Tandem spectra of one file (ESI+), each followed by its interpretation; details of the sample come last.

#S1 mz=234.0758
- Weak (≤ 20 %): 217.1065	173.0799	155.0700	112.0731 [C4H11NNaO+]
- Strong (> 20 %): 234.0756 [C7H17NNaO4S+ (precursor)]	144.9924 [C3H6NaO3S+ (loss of C4H11NO)]
ID: Tentatively C[N+](C)(CCO)CCCS(=O)(=O)[O-] (C7H17NO4S, [M+Na]+). Class: Organic sulfonic acids and derivatives. Eluted at 27.5 min. Energy setting: 35.
Structure candidates for C7H17NO4S [M+Na]+, most likely first: 0.59 C[N+](C)(CCO)CCCS(=O)(=O)[O-]; 0.41 none of these

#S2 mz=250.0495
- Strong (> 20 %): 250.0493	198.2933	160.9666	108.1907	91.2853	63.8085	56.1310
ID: Composition C7H17KNO4S+; not identified further. This ion alone may not settle the call. Some main peaks are unassigned, so the spectrum may be mixed. Eluted at 27.6 min. Energy setting: 35.

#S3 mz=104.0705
- Weak (≤ 20 %): 87.0443 [C4H7O2+ (loss of NH3)]	58.0657 [C3H8N+ (loss of CH2O2)]	57.0340 [C3H5O+ (loss of CH5NO)]
- Strong (> 20 %): 104.0705 [C4H10NO2+ (precursor)]	86.0603 [C4H8NO+ (loss of H2O)]
ID: Tentatively 3-aminoisobutanoic acid, CC(CN)C(=O)O (C4H9NO2, [M+H]+). Eluted at 27.6 min. Energy setting: 35.
Structure candidates for C4H9NO2 [M+H]+, most likely first: 0.62 3-aminoisobutanoic acid, CC(CN)C(=O)O; 0.38 none of these

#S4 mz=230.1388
- Weak (≤ 20 %): 189.1123 [C10H13N4+ (loss of C2H3N)]	148.0864 [C8H10N3+ (loss of C4H6N2)]	124.0867 [C6H10N3+]	93.1217	58.0052
- Strong (> 20 %): 230.1392 [C12H16N5+ (precursor)]
ID: Composition C12H16N5+; not identified further. A better scan would help confirm this. Eluted at 27.2 min. Energy setting: 35.

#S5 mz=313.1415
- Weak (≤ 20 %): 193.1328
- Strong (> 20 %): 149.0229 [C8H5O3+]	91.0544 [C7H7+]
ID: Likely Benzyl butyl phthalate, CCCCOC(=O)c1ccccc1C(=O)OCc1ccccc1 or a close isomer (C19H20O4, [M+H]+). Class: Benzene and substituted derivatives. Eluted at 27.7 min. Energy setting: 35.
Structure candidates for C19H20O4 [M+H]+, most likely first: 0.86 Benzyl butyl phthalate, CCCCOC(=O)c1ccccc1C(=O)OCc1ccccc1; 0.14 none of these

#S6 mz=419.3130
- Weak (≤ 20 %): 304.7742	279.7432	239.8544	167.0330 [C8H7O4+]	57.0704 [C4H9+]
- Strong (> 20 %): 149.0227 [C8H5O3+]	85.1014 [C6H13+]	71.0860 [C5H11+]
ID: Ion C26H43O4+, likely [M+H]+ of C26H42O4; structure open. Class: Benzene and substituted derivatives. Eluted at 27.8 min. Energy setting: 35.
Structure candidates for C26H42O4 [M+H]+, most likely first: 0.30 Diisononyl phthalate, CC(C)CCCCCCOC(=O)c1ccccc1C(=O)OCCCCCCC(C)C; 0.05 Bis(3,5,5-trimethylhexyl) phthalate, CC(CCOC(=O)c1ccccc1C(=O)OCCC(C)CC(C)(C)C)CC(C)(C)C; 0.03 bis(2,4-dimethylheptyl) benzene-1,2-dicarboxylate, CCCC(C)CC(C)COC(=O)c1ccccc1C(=O)OCC(C)CC(C)CCC; 0.62 none of these

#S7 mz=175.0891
- Weak (≤ 20 %): 162.9356	88.0798
- Strong (> 20 %): 130.0319 [C5H8NOS+ (loss of C2H7N)]	88.0218 [C3H6NS+ (loss of C4H9NO)]
ID: Ion C7H15N2OS+, likely [M+H]+ of C7H14N2OS; structure open. Eluted at 27.8 min. Energy setting: 35.

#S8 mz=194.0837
- Weak (≤ 20 %): 148.1112	141.0213	135.0436	71.0732
- Strong (> 20 %): 194.0839 [C7H16NO3S+ (precursor)]	147.0800	123.0108 [C3H7O3S+ (loss of C4H9N)]	72.0812 [C4H10N+]
ID: Ion formula probably C7H16NO3S+. Eluted at 27.7 min. Energy setting: 35.

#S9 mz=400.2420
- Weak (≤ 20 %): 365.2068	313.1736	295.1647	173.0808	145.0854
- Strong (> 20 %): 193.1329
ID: Candidate ion formulas, none certain: C19H34N3O6+, score 0.82. The first would be C19H33N3O6 as [M+H]+. If C19H34N3O6+: fragment formulas: 365.2068 C19H29N2O5+, 295.1647 C15H23N2O4+, 193.1329 C11H17N2O+, 173.0808 C8H13O4+, 145.0854 C7H13O3+. Eluted at 27.9 min. Energy setting: 35.

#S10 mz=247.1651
- Weak (≤ 20 %): 148.0862 [C8H10N3+ (loss of C4H9N3)]
- Strong (> 20 %): 124.0866 [C6H10N3+]
ID: Ion formula probably C12H19N6+. Eluted at 27.5 min. Energy setting: 35.

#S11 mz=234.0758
- Weak (≤ 20 %): 217.1059	173.0796	155.0700	112.0732 [C4H11NNaO+]
- Strong (> 20 %): 234.0751 [C7H17NNaO4S+ (precursor)]	144.9924 [C3H6NaO3S+ (loss of C4H11NO)]
ID: Tentatively C[N+](C)(CCO)CCCS(=O)(=O)[O-] (C7H17NO4S, [M+Na]+). Class: Organic sulfonic acids and derivatives. Eluted at 27.9 min. Energy setting: 35.
Structure candidates for C7H17NO4S [M+Na]+, most likely first: 0.59 C[N+](C)(CCO)CCCS(=O)(=O)[O-]; 0.41 none of these

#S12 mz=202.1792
- Weak (≤ 20 %): 195.0474	135.1712	123.1165 [C9H15+ (loss of C2H9NO2)]	99.0613	62.0605 [C2H8NO+]
- Strong (> 20 %): 202.1795 [C11H24NO2+ (precursor)]	102.0913 [C5H12NO+]
ID: [M+H]+ of C11H23NO2, probably 4-Hydroxy-1-(2-hydroxyethyl)-2,2,6,6-tetramethylpiperidine, CC1(C)CC(O)CC(C)(C)N1CCO. Class: Piperidines. Eluted at 27.7 min. Energy setting: 35.
Structure candidates for C11H23NO2 [M+H]+, most likely first: 0.77 4-Hydroxy-1-(2-hydroxyethyl)-2,2,6,6-tetramethylpiperidine, CC1(C)CC(O)CC(C)(C)N1CCO; 0.04 1-(2-hydroxyethyl)-2,2,5,6-tetramethylpiperidin-4-ol, CC1C(O)CC(C)(C)N(CCO)C1C; 0.04 1-(2-hydroxyethyl)-2,2,5,5-tetramethylpiperidin-4-ol, CC1(C)CN(CCO)C(C)(C)CC1O; 0.15 none of these

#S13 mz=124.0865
- Weak (≤ 20 %): 108.0640	83.0606 [C4H7N2+ (loss of C2H3N)]
- Strong (> 20 %): 124.0866 [C6H10N3+ (precursor)]
ID: Composition C6H10N3+; not identified further. A better scan would help confirm this. Eluted at 27.4 min. Energy setting: 35.

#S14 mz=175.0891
- Weak (≤ 20 %): 175.0892 [C7H15N2OS+ (precursor)]	160.0475	147.9974	86.0062 [C3H4NS+ (loss of C4H11NO)]	58.9121
- Strong (> 20 %): 130.0317 [C5H8NOS+ (loss of C2H7N)]	88.0218 [C3H6NS+ (loss of C4H9NO)]
ID: Tentatively N,N-dimethylmorpholine-4-carbothioamide, CN(C)C(=S)N1CCOCC1 (C7H14N2OS, [M+H]+). Eluted at 27.4 min. Energy setting: 35.
Structure candidates for C7H14N2OS [M+H]+, most likely first: 0.59 N,N-dimethylmorpholine-4-carbothioamide, CN(C)C(=S)N1CCOCC1; 0.41 none of these

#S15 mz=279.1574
- Weak (≤ 20 %): 223.0758
- Strong (> 20 %): 149.0228 [C8H5O3+]
ID: Ion C16H23O4+, likely [M+H]+ of C16H22O4; structure open. Class: Benzene and substituted derivatives. Eluted at 27.8 min. Energy setting: 35.
Structure candidates for C16H22O4 [M+H]+, most likely first: 0.07 Diisobutyl phthalate, CC(C)COC(=O)c1ccccc1C(=O)OCC(C)C; 0.05 2-O-pentan-2-yl 1-O-propyl benzene-1,2-dicarboxylate, CCCOC(=O)c1ccccc1C(=O)OC(C)CCC; 0.05 MEHP, CCCCC(CC)COC(=O)c1ccccc1C(=O)O; 0.83 none of these

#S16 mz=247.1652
- Weak (≤ 20 %): 148.0862 [C8H10N3+ (loss of C4H9N3)]
- Strong (> 20 %): 124.0866 [C6H10N3+]
ID: Ion formula probably C12H19N6+. Eluted at 27.9 min. Energy setting: 35.

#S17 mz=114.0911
- Weak (≤ 20 %): 68.0264	57.9380
- Strong (> 20 %): 88.0763 [C4H10NO+ (loss of C2H2)]	73.9514	70.0656 [C4H8N+ (loss of C2H4O)]	51.9417
ID: Ion C6H12NO+, likely [M+H]+ of C6H11NO; structure open. Eluted at 27.5 min. Energy setting: 35.
Structure candidates for C6H11NO [M+H]+, most likely first: 0.17 2,4,5-trimethyl-2,5-dihydro-1,3-oxazole, CC1=NC(C)OC1C; 0.83 none of these

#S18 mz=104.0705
- Weak (≤ 20 %): 87.0442 [C4H7O2+ (loss of NH3)]	83.0720	82.9753	65.0420	63.8911	58.0657 [C3H8N+ (loss of CH2O2)]
- Strong (> 20 %): 104.0706 [C4H10NO2+ (precursor)]	86.0602 [C4H8NO+ (loss of H2O)]	57.0341 [C3H5O+ (loss of CH5NO)]
ID: Tentatively 3-aminoisobutanoic acid, CC(CN)C(=O)O (C4H9NO2, [M+H]+). Eluted at 27.2 min. Energy setting: 35.
Structure candidates for C4H9NO2 [M+H]+, most likely first: 0.62 3-aminoisobutanoic acid, CC(CN)C(=O)O; 0.38 none of these

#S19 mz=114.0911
- Weak (≤ 20 %): 103.5926
- Strong (> 20 %): 88.0758 [C4H10NO+ (loss of C2H2)]	70.0656 [C4H8N+ (loss of C2H4O)]
ID: Ion C6H12NO+, likely [M+H]+ of C6H11NO; structure open. Eluted at 27.9 min. Energy setting: 35.
Structure candidates for C6H13NO2 [M+H-H2O]+, most likely first: 0.16 4-(2-Hydroxyethyl)morpholine, OCCN1CCOCC1; 0.84 none of these

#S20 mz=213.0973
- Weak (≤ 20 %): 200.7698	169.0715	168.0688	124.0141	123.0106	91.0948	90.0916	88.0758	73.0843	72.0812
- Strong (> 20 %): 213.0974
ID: Composition C7H18NO4S+; not identified further. Class: Organic sulfonic acids and derivatives. The selected precursor is its M+1 isotope peak. Eluted at 27.5 min. Energy setting: 35.

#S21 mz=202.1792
- Weak (≤ 20 %): 155.9560	123.1167 [C9H15+ (loss of C2H9NO2)]	111.1376	62.0605 [C2H8NO+]	50.0728
- Strong (> 20 %): 202.1793 [C11H24NO2+ (precursor)]	102.0913 [C5H12NO+]
ID: [M+H]+ of C11H23NO2, probably 4-Hydroxy-1-(2-hydroxyethyl)-2,2,6,6-tetramethylpiperidine, CC1(C)CC(O)CC(C)(C)N1CCO. Class: Piperidines. Eluted at 27.3 min. Energy setting: 35.
Structure candidates for C11H23NO2 [M+H]+, most likely first: 0.77 4-Hydroxy-1-(2-hydroxyethyl)-2,2,6,6-tetramethylpiperidine, CC1(C)CC(O)CC(C)(C)N1CCO; 0.04 1-(2-hydroxyethyl)-2,2,5,6-tetramethylpiperidin-4-ol, CC1C(O)CC(C)(C)N(CCO)C1C; 0.04 1-(2-hydroxyethyl)-2,2,5,5-tetramethylpiperidin-4-ol, CC1(C)CN(CCO)C(C)(C)CC1O; 0.15 none of these

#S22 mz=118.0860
- Strong (> 20 %): 109.6005	76.7628	74.0604 [C3H8NO+ (loss of C2H4O)]	68.1964	67.6236
ID: Composition C5H12NO2+; not identified further. A better scan would help confirm this. Eluted at 27.9 min. Energy setting: 35.

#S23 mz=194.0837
- Weak (≤ 20 %): 148.1111	141.0214	91.0546 [C7H7+]	71.0732	59.0496 [C3H7O+]
- Strong (> 20 %): 194.0838 [C7H16NO3S+ (precursor)]	147.0799	123.0109 [C3H7O3S+ (loss of C4H9N)]	72.0812 [C4H10N+]
ID: Ion formula probably C7H16NO3S+. Eluted at 27.3 min. Energy setting: 35.

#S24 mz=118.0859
- Strong (> 20 %): 102.0555 [C4H8NO2+ (loss of CH4)]	74.0605 [C3H8NO+ (loss of C2H4O)]	73.3227	69.0094	66.6899	55.6953
ID: Composition C5H12NO2+; not identified further. Eluted at 27.5 min. Energy setting: 35.

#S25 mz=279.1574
- Weak (≤ 20 %): 223.0748	195.0811 [C14H11O+ (loss of C2H12O3)]	167.0855 [C13H11+]
- Strong (> 20 %): 149.0228 [C8H5O3+]
ID: Ion C16H23O4+, likely [M+H]+ of C16H22O4; structure open. Class: Benzene and substituted derivatives. Eluted at 27.2 min. Energy setting: 35.
Structure candidates for C16H22O4 [M+H]+, most likely first: 0.30 Diisobutyl phthalate, CC(C)COC(=O)c1ccccc1C(=O)OCC(C)C; 0.09 Dibutyl phthalate, CCCCOC(=O)c1ccccc1C(=O)OCCCC; 0.61 none of these

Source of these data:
Organism: Mus musculus
Mass spectrometer: Thermo Q Exactive Orbitrap
Preparation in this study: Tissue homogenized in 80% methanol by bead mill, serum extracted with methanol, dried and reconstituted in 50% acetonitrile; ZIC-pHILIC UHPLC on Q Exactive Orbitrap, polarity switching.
Genotype: Akita diabetic dam
Material: fetal brain
Treatment: 13C-glucose infusion of dam for 3 hours
Time: embryonic day 15
Health: diabetic pregnancy (hyperglycemic)
Study: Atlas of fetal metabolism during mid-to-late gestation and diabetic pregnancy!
